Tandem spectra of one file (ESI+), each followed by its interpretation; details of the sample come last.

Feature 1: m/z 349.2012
95.0491 ... 30 C6H7O+, 107.0855 ... 27 C8H11+, 109.0648 ... 31 C7H9O+, 119.0856 ... 26 C9H11+, 123.0804 ... 24, 135.0803 ... 27 C9H11O+, 161.0961 ... 24 C11H13O+, 165.1273 ... 33 C11H17O+, 173.0960 ... 24 C12H13O+, 227.1173 ... 27, 243.1381 ... 33 C16H19O2+, 257.1530 ... 24 C17H21O2+ (loss of C3H8O3), 271.1330 ... 28 C17H19O3+ (loss of C3H10O2), 285.1487 ... 41 C18H21O3+ (loss of C2H8O2), 285.1846 ... 28 C19H25O2+ (loss of CH2O2 + H2O), 299.1024 ... 100, 303.1595 ... 36 C18H23O4+ (loss of C2H6O), 313.1434 ... 30, 313.1798 ... 31 C20H25O3+ (loss of 2 H2O), 331.1540 ... 73, 331.1912 ... 51 C20H27O4+ (loss of H2O), 349.2006 ... 82 precursor
Likely formula C20H28O5 ([M+H]+, ion C20H29O5+). (p = 0.81). Elutes at 6.5 min.

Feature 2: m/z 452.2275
95.0853 ... 19 C7H11+, 107.0853 ... 20 C8H11+, 109.0648 ... 19 C7H9O+, 123.0805 ... 22, 135.0803 ... 19 C9H11O+, 161.0959 ... 19 C11H13O+, 163.0754 ... 21 C10H11O2+, 311.1647 ... 23 C20H23O3+, 325.1795 ... 20 C21H25O3+, 353.1743 ... 34 C22H25O4+ (loss of CH9NO4), 357.1694 ... 22 C21H25O5+ (loss of C2H9NO3), 371.1478 ... 30 C21H23O6+ (loss of C2H11NO2), 371.1853 ... 48 C22H27O5+ (loss of CH7NO3), 381.1699 ... 24 C23H25O5+ (loss of H9NO3), 389.1539 ... 36, 389.2031 ... 31 C18H31NO8+•, 399.1806 ... 63 C23H27O6+ (loss of 2 H2O + NH3), 417.1501 ... 45, 417.1968 ... 100, 435.1600 ... 36, 435.2122 ... 56, 452.2321 ... 19 precursor
Ion formula C23H34NO8+; adduct and structure open. (p = 0.99). Elutes at 6.5 min.

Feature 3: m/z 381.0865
95.0856 ... 4, 99.0440 ... 4 C5H7O2+, 107.0857 ... 3, 109.0649 ... 3, 123.0804 ... 5, 133.1010 ... 3, 151.0753 ... 5, 153.0697 ... 6 C12H9+, 178.0777 ... 8, 180.0807 ... 32 C13H10N+, 190.0650 ... 30 C14H8N+, 191.0718 ... 4, 192.0681 ... 6, 206.0839 ... 19 C14H10N2+•, 207.0917 ... 99 C14H11N2+, 235.0979 ... 100 C14H11N4+, 299.1638 ... 3, 317.1749 ... 3, 345.1701 ... 4, 346.1714 ... 4, 363.1818 ... 5, 364.1820 ... 3
[M+H]+ of C18H13ClN6O2; a weak lead is O=C(O)c1c(Cl)ncn1Cc1ccc(-c2ccccc2-c2nn[nH]n2)cc1 or something close to it. (p = 0.51). Elutes at 6.6 min.
Ranked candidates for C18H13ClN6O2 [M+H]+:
O=C(O)c1c(Cl)ncn1Cc1ccc(-c2ccccc2-c2nn[nH]n2)cc1 (0.18)
O=c1[nH]c(=O)n(Cc2ccc(-c3ccccc3-c3nn[nH]n3)cc2)cc1Cl (in silico) (0.03)
something else (0.79)

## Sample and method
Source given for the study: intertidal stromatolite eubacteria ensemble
MS platform: Q Exactive
Sample: extract: methanol (100%); method: C18 reverse phase, positive ESI, Q Exactive; material: pool water (dissolved organic matter); setting: stromatolite barrage pool; site: S3
Project: South African (Nov 2018) stromatolites Dissolved Organic Matter analysis of Schoenmakerskop barrage pool
MassIVE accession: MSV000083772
